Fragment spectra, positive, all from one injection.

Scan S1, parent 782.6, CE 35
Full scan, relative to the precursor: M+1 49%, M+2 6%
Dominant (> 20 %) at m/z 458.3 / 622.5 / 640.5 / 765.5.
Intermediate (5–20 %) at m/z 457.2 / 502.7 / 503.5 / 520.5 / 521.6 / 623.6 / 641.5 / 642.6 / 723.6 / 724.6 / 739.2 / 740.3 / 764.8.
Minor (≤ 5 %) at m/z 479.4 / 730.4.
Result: Tentative composition C44H81NO8P+. The call may need more than this one scan. Elutes at 35.4 min.

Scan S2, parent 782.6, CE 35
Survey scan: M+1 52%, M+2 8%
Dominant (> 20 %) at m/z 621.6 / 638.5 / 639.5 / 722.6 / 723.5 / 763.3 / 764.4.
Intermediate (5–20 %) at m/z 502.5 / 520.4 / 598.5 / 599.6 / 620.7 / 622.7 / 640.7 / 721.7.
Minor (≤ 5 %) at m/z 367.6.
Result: Tentative composition C44H81NO8P+. The call may need more than this one scan. Elutes at 35.5 min.

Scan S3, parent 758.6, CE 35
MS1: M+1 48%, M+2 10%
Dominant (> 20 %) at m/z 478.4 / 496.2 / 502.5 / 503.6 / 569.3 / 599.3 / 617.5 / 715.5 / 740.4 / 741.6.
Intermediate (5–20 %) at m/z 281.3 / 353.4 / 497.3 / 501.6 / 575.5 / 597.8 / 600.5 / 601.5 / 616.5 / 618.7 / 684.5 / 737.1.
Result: Tentative composition C42H81NO8P+. The call may need more than this one scan. Elutes at 35.3 min.

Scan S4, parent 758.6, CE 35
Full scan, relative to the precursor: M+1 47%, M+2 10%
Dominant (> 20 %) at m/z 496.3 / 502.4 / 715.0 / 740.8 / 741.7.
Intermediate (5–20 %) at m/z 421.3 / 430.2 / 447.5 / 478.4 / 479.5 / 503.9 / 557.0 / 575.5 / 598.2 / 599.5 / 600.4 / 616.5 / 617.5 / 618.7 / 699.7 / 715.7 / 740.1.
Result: Tentative composition C42H81NO8P+. The call may need more than this one scan. Elutes at 35.4 min.

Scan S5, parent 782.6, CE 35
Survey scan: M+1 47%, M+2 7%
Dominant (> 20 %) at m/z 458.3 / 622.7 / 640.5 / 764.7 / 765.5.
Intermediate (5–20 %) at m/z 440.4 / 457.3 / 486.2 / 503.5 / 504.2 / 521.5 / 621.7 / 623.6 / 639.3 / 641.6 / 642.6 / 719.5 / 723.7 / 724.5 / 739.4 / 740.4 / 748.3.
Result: Tentative composition C44H81NO8P+. The call may need more than this one scan. Elutes at 35.3 min.

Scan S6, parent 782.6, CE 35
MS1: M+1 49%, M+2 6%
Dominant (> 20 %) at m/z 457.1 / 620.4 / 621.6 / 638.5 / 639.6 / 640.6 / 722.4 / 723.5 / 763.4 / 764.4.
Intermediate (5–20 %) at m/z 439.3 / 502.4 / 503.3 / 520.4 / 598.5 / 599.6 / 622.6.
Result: Tentative composition C44H81NO8P+. The call may need more than this one scan. Elutes at 35.4 min.

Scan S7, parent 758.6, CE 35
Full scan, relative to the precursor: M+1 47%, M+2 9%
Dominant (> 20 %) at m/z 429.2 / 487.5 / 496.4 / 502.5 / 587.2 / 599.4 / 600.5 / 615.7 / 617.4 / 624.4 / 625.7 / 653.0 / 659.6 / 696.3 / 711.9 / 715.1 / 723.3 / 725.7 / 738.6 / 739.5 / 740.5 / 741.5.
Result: Tentative composition C42H81NO8P+. The call may need more than this one scan. Elutes at 35.4 min.

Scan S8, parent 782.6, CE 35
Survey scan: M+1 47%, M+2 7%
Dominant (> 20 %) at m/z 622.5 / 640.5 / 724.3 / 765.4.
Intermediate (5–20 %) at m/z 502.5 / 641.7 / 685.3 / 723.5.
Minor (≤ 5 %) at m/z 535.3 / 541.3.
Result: Tentative composition C44H81NO8P+. The call may need more than this one scan. Elutes at 35.5 min.

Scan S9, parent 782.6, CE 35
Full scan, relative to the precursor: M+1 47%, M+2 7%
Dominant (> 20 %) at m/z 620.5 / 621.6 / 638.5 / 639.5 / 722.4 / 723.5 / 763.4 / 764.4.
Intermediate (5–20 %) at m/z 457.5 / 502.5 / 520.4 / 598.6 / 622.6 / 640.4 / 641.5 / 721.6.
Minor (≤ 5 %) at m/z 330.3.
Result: Tentative composition C44H81NO8P+. The call may need more than this one scan. Elutes at 35.5 min.

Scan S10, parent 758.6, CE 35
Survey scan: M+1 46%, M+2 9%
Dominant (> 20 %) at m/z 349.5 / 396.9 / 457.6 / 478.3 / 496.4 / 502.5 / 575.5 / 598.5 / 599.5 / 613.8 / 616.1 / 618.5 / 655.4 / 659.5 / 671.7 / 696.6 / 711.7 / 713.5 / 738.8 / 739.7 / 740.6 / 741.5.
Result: Tentative composition C42H81NO8P+. The call may need more than this one scan. Elutes at 35.5 min.

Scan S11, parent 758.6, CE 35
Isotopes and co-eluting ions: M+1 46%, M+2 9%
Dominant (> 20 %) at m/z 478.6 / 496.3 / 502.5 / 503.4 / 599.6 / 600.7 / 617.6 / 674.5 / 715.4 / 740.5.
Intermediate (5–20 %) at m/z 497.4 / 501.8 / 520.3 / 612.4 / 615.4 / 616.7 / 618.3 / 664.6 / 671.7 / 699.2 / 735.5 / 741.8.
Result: Tentative composition C42H81NO8P+. The call may need more than this one scan. Elutes at 35.5 min.

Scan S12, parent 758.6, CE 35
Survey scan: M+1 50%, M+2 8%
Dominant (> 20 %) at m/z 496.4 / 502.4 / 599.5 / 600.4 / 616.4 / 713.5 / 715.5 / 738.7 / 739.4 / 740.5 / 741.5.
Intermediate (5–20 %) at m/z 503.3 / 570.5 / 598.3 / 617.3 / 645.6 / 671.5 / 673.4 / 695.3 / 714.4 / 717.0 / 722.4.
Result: Tentative composition C42H81NO8P+. The call may need more than this one scan. Elutes at 35.4 min.

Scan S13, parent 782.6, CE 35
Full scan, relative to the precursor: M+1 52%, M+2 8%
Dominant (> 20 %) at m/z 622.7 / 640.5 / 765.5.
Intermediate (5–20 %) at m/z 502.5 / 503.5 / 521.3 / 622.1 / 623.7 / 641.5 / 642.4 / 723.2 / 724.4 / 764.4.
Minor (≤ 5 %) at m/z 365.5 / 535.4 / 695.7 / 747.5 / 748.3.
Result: Tentative composition C44H81NO8P+. The call may need more than this one scan. Elutes at 35.5 min.

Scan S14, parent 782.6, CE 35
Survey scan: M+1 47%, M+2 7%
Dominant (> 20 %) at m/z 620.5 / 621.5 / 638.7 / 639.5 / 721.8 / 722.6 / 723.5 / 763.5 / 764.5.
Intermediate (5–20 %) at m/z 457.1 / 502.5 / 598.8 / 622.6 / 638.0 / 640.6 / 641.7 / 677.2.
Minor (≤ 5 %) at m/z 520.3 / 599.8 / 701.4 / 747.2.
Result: Tentative composition C44H81NO8P+. The call may need more than this one scan. Elutes at 35.4 min.

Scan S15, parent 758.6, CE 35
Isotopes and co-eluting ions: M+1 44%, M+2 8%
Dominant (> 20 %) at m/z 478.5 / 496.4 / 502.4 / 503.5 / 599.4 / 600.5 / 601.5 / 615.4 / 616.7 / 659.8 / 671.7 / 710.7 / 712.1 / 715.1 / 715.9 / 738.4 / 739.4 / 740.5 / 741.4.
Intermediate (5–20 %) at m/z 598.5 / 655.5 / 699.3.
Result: Tentative composition C42H81NO8P+. The call may need more than this one scan. Elutes at 35.5 min.

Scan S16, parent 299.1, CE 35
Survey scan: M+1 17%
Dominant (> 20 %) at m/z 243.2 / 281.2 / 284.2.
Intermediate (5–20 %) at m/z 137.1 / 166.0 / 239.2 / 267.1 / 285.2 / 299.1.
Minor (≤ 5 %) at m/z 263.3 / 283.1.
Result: Tentative composition C17H15O5+. The call may need more than this one scan. Elutes at 35.4 min.

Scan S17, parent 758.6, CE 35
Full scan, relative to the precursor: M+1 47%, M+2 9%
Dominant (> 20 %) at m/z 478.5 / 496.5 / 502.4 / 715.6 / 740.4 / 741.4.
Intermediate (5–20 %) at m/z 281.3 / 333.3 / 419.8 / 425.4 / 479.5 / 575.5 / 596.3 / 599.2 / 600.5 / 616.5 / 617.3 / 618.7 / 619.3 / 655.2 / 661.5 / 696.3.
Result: Tentative composition C42H81NO8P+. The call may need more than this one scan. Elutes at 35.5 min.

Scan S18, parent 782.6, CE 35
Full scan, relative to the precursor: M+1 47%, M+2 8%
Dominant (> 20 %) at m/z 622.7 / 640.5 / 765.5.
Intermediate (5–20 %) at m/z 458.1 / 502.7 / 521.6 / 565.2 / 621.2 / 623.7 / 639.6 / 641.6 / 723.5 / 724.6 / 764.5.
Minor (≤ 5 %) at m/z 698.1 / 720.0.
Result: Tentative composition C44H81NO8P+. The call may need more than this one scan. Elutes at 35.5 min.

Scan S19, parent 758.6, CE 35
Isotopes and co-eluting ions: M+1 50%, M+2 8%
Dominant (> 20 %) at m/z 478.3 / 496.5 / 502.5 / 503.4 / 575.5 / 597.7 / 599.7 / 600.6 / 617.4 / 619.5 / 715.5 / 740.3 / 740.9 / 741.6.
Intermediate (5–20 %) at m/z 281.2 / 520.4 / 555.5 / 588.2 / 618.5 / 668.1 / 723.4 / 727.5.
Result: Tentative composition C42H81NO8P+. The call may need more than this one scan. Elutes at 35.4 min.

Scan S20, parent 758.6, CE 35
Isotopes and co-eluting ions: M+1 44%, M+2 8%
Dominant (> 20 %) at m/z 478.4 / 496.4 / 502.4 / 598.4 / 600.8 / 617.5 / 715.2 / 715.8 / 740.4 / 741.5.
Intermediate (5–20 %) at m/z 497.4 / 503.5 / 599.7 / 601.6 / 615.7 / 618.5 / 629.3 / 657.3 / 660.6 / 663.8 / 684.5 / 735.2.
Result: Tentative composition C42H81NO8P+. The call may need more than this one scan. Elutes at 35.5 min.

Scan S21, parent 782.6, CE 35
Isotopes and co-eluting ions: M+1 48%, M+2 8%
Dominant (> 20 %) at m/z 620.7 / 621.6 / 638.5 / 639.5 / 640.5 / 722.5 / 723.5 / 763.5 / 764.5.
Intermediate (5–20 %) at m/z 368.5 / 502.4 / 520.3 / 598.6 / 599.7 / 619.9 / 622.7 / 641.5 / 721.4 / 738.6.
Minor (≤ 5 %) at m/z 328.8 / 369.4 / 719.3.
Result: Tentative composition C44H81NO8P+. The call may need more than this one scan. Elutes at 35.6 min.

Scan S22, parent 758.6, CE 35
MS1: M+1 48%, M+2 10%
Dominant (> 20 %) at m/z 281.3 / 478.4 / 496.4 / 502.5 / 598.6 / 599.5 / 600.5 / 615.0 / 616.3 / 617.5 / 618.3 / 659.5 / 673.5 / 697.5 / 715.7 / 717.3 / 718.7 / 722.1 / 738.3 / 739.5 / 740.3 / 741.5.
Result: Tentative composition C42H81NO8P+. The call may need more than this one scan. Elutes at 35.6 min.

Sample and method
Listed for the study as a whole: Medicago truncatula, blank sample
Instrument: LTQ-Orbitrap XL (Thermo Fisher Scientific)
This injection: treatment: 15N-labeled; tissue: shoot; cultivar: Jemalong A17; organism: Medicago truncatula
Dataset: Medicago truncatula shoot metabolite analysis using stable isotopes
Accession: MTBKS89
